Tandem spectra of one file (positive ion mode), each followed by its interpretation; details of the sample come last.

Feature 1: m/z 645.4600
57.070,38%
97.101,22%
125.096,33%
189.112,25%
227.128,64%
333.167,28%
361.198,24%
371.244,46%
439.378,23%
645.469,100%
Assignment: Small ions: 97.101 C7H13+, 57.070 C4H9+. Formula: undetermined. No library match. tR 398 s.

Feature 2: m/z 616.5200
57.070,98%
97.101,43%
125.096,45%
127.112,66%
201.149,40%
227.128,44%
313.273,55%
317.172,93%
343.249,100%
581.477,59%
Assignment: Small ions: 97.101 C7H13+, 57.070 C4H9+. Formula: undetermined. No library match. tR 411 s.

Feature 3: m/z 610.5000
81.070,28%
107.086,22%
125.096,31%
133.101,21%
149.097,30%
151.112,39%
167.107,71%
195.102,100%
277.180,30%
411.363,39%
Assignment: Small ions: 149.097 C10H13O+, 107.086 C8H11+, 81.070 C6H9+. Formula: undetermined. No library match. tR 406 s.

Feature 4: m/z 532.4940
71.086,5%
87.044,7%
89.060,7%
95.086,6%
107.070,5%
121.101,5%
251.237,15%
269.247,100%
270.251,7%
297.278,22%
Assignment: Tentative composition C31H66NO5+. Another ion of the same compound would help confirm this. tR 406 s.
Peak formulas, by exact mass: 269.247: C17H33O2+; 251.237: C17H31O+; 107.070: C4H11O3+; 95.086: C7H11+; 87.044: C4H7O2+; 71.086: C5H11+

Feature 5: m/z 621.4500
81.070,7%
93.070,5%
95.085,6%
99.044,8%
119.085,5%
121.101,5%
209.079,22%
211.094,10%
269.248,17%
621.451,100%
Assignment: Tentative composition C38H62NaO5+. Another ion of the same compound would help confirm this. tR 403 s.
Peak formulas, by exact mass: 621.451: precursor; 269.248: C17H33O2+; 211.094: C9H16NaO4+; 209.079: C9H14NaO4+; 119.085: C9H11+; 99.044: C5H7O2+; 95.085: C7H11+; 93.070: C7H9+; 81.070: C6H9+

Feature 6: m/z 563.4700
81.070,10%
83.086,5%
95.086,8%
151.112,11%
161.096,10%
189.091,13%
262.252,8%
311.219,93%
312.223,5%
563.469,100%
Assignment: Small ions: 95.086 C7H11+, 83.086 C6H11+, 81.070 C6H9+. Formula: undetermined. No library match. tR 409 s.

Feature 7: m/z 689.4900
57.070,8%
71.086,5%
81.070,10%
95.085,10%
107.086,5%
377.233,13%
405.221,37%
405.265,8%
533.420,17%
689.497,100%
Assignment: Small ions: 107.086 C8H11+, 95.085 C7H11+, 81.070 C6H9+, 71.086 C5H11+, 57.070 C4H9+. Ranked ion formulas (unconfirmed): C41H70O6P+ 0.45. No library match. tR 405 s.

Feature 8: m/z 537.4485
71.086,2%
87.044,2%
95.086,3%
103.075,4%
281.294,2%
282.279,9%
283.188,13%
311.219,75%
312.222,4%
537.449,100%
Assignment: Ranked ion formulas (unconfirmed): C31H62NaO5+ 0.09. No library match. tR 406 s.

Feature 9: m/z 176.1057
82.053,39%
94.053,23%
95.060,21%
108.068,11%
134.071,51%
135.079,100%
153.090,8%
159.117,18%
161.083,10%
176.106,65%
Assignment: Small ions: 134.071 C7H8N3+. Formula: undetermined. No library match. tR 410 s.

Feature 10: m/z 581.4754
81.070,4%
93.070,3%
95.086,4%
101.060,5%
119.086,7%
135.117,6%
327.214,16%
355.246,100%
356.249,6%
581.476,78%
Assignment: Small ions: 135.117 C10H15+, 119.086 C9H11+. Ranked ion formulas (unconfirmed): C33H66NaO6+ 0.12. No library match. tR 403 s.

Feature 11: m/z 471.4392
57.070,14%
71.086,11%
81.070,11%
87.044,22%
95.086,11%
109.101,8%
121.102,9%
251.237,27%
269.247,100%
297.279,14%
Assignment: Ranked ion formulas (unconfirmed): C29H59O4+ 0.58. If right, neutral C29H58O4, [M+H]+. If C29H59O4+: assigned ions: 297.279 C19H37O2+, 269.247 C17H33O2+, 251.237 C17H31O+, 109.101 C8H13+, 95.086 C7H11+, 87.044 C4H7O2+, 81.070 C6H9+, 71.086 C5H11+, 57.070 C4H9+. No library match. tR 409 s.

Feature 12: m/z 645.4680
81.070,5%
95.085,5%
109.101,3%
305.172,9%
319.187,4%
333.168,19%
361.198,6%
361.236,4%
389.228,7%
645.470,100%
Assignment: Tentative composition C37H66NaO7+. tR 409 s.
Peak formulas, by exact mass: 645.470: precursor; 389.228: C21H34NaO5+; 361.198: C19H30NaO5+; 333.168: C17H26NaO5+; 319.187: C17H28NaO4+; 305.172: C16H26NaO4+; 109.101: C8H13+; 95.085: C7H11+; 81.070: C6H9+

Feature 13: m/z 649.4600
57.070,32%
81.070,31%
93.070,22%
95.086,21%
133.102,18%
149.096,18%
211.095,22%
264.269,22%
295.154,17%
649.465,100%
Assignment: Small ions: 149.096 C10H13O+, 95.086 C7H11+, 93.070 C7H9+, 81.070 C6H9+, 57.070 C4H9+. Formula: undetermined. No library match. tR 402 s.

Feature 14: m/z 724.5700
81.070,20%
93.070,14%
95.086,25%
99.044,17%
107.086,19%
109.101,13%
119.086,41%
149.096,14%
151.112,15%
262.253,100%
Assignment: Tentatively the lipid HexCer 36:3;O2 (C42H77NO8, [M+H]+). tR 402 s.
Peak formulas, by exact mass: 262.253: C18H32N+; 151.112: C10H15O+; 149.096: C10H13O+; 119.086: C9H11+; 109.101: C8H13+; 107.086: C8H11+; 99.044: C5H7O2+; 95.086: C7H11+; 93.070: C7H9+; 81.070: C6H9+

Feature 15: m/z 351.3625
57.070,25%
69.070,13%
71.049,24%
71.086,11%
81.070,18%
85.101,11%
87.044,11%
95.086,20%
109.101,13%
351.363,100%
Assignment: Tentative composition C24H47O+. tR 398 s.
Peak formulas, by exact mass: 351.363: precursor; 109.101: C8H13+; 95.086: C7H11+; 85.101: C6H13+; 81.070: C6H9+; 71.086: C5H11+; 71.049: C4H7O+; 69.070: C5H9+; 57.070: C4H9+
Possible structures for C24H48O2 [M+H-H2O]+ (probability): CCCCCCCCCCCCCCCCCCCCC(=O)CCCO (in silico), p=0.08; CCCCCCCCCCCCCCCCCCC(O)CC(=O)CCC (in silico), p=0.03; none of these, p=0.89

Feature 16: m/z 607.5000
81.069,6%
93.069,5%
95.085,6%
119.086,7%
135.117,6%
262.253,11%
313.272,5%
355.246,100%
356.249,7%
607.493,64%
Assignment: Small ions: 135.117 C10H15+, 119.086 C9H11+, 81.069 C6H9+. Formula: undetermined. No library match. tR 404 s.

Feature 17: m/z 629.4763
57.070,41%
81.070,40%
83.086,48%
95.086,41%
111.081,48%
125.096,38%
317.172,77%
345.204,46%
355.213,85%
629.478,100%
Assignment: Small ions: 95.086 C7H11+, 83.086 C6H11+, 81.070 C6H9+, 57.070 C4H9+. Ranked ion formulas (unconfirmed): C37H66NaO6+ 0.13. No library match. tR 401 s.

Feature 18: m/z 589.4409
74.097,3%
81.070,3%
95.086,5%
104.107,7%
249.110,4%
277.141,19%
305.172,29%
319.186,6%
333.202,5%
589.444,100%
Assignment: Small ions: 104.107 C5H14NO+, 95.086 C7H11+, 81.070 C6H9+, 74.097 C4H12N+. Often a marker: 104.107 (choline); isomers are possible. Ranked ion formulas (unconfirmed): C31H61N2O8+ 0.20. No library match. tR 404 s.

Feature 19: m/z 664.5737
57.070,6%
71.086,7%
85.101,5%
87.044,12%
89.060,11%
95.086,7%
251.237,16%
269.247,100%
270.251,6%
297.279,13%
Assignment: Small ions: 95.086 C7H11+, 89.060 C4H9O2+, 87.044 C4H7O2+, 85.101 C6H13+, 71.086 C5H11+, 57.070 C4H9+. Ranked ion formulas (unconfirmed): C37H78NO8+ 0.26. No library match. tR 398 s.

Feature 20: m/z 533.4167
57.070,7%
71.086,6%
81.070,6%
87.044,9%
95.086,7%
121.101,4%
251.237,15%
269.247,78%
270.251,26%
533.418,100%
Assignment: Small ions: 95.086 C7H11+, 87.044 C4H7O2+, 81.070 C6H9+, 71.086 C5H11+, 57.070 C4H9+. Formula: undetermined. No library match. tR 403 s.

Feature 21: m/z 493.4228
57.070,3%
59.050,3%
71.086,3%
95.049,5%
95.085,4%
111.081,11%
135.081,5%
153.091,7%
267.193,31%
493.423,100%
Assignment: Small ions: 135.081 C9H11O+, 95.085 C7H11+, 95.049 C6H7O+, 71.086 C5H11+, 59.050 C3H7O+, 57.070 C4H9+. Ranked ion formulas (unconfirmed): C29H58NaO4+ 0.14. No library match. tR 407 s.

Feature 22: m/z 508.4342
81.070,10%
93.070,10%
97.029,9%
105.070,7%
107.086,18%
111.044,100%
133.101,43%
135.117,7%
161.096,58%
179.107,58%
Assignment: Likely formula C31H54O4 ([M+NH4]+, ion C31H58NO4+). tR 406 s.
Peak formulas, by exact mass: 179.107: C11H15O2+; 161.096: C11H13O+; 135.117: C10H15+; 111.044: C6H7O2+; 107.086: C8H11+; 105.070: C8H9+; 97.029: C5H5O2+; 93.070: C7H9+; 81.070: C6H9+

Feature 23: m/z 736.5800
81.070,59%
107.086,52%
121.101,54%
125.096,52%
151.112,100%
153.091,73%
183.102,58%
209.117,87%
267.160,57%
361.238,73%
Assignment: Small ions: 151.112 C10H15O+, 107.086 C8H11+, 81.070 C6H9+. Formula: undetermined. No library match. tR 410 s.

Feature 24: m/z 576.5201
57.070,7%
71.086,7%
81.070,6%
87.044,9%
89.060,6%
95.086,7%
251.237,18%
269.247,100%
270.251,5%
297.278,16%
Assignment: Ranked ion formulas (unconfirmed): C33H70NO6+ 0.80. If right, neutral C33H66O6, [M+NH4]+. If C33H70NO6+: peaks explained: 297.278 C19H37O2+, 269.247 C17H33O2+, 251.237 C17H31O+, 95.086 C7H11+, 87.044 C4H7O2+, 81.070 C6H9+, 71.086 C5H11+, 57.070 C4H9+. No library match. tR 403 s.

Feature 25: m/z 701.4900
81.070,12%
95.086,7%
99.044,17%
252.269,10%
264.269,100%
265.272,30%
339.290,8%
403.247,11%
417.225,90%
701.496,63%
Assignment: Small ions: 95.086 C7H11+, 81.070 C6H9+. Formula: undetermined. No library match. tR 404 s.

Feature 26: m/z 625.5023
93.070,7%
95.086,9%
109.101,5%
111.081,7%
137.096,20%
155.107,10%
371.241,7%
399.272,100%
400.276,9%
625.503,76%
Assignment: Small ions: 109.101 C8H13+, 95.086 C7H11+, 93.070 C7H9+. Formula: undetermined. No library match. tR 399 s.

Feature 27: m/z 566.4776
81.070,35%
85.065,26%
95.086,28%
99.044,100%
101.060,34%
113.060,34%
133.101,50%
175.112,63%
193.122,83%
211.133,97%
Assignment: Ranked ion formulas (unconfirmed): C34H64NO5+ 0.88. If right, neutral C34H60O5, [M+NH4]+. If C34H64NO5+: fragment formulas: 211.133 C12H19O3+, 193.122 C12H17O2+, 175.112 C12H15O+, 113.060 C6H9O2+, 101.060 C5H9O2+, 99.044 C5H7O2+, 95.086 C7H11+, 85.065 C5H9O+, 81.070 C6H9+. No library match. tR 398 s.

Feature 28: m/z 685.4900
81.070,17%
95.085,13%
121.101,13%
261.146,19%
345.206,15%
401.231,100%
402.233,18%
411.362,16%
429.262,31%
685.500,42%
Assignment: Small ions: 95.085 C7H11+, 81.070 C6H9+. Formula: undetermined. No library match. tR 402 s.

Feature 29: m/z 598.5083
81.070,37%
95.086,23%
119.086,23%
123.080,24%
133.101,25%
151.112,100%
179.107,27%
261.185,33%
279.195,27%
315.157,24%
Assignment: Small ions: 119.086 C9H11+, 95.086 C7H11+, 81.070 C6H9+. Formula: undetermined. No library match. tR 409 s.

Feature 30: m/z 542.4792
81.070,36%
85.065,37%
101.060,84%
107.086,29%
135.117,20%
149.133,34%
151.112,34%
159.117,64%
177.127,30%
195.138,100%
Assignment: Ranked ion formulas (unconfirmed): C32H64NO5+ 0.89. If right, neutral C32H60O5, [M+NH4]+. If C32H64NO5+: assigned ions: 195.138 C12H19O2+, 177.127 C12H17O+, 159.117 C12H15+, 151.112 C10H15O+, 149.133 C11H17+, 135.117 C10H15+, 107.086 C8H11+, 101.060 C5H9O2+, 85.065 C5H9O+, 81.070 C6H9+. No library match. tR 410 s.

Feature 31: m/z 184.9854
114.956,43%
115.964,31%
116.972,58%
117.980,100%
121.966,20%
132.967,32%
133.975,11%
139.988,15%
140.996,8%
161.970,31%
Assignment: Reads as inorganic or metal-containing ion. tR 399 s.

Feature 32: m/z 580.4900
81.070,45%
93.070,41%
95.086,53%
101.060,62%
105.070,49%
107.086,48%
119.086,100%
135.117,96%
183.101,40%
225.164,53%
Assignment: Tentative composition C33H67NNaO5+. Another ion of the same compound would help confirm this. tR 405 s.
Peak formulas, by exact mass: 225.164: C17H21+; 183.101: C10H15O3+; 135.117: C10H15+; 119.086: C9H11+; 107.086: C8H11+; 105.070: C8H9+; 101.060: C5H9O2+; 95.086: C7H11+; 93.070: C7H9+; 81.070: C6H9+

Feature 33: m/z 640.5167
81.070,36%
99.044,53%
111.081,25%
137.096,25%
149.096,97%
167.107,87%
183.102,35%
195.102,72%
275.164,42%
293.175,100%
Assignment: Tentative composition C37H70NO7+. Another ion of the same compound would help confirm this. tR 408 s.
Peak formulas, by exact mass: 293.175: C17H25O4+; 275.164: C17H23O3+; 195.102: C11H15O3+; 183.102: C10H15O3+; 167.107: C10H15O2+; 149.096: C10H13O+; 137.096: C9H13O+; 111.081: C7H11O+; 99.044: C5H7O2+; 81.070: C6H9+

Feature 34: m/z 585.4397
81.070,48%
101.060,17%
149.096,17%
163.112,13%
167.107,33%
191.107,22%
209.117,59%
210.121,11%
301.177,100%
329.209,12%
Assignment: Small ions: 81.070 C6H9+. Formula: undetermined. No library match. tR 405 s.

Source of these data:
Source: Homo sapiens
Acquired on: Q Exactive
Study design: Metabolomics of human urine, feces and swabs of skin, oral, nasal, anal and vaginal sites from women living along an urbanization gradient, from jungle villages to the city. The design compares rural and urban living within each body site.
This injection: method: C18 positive ESI, Q Exactive; clinical group: healthy; extract: ethanol-water (9:1); material: nasal cavity
Data set: Amerindians UrbanizationGradient
Tags: feces, urine, skin, urban
Repository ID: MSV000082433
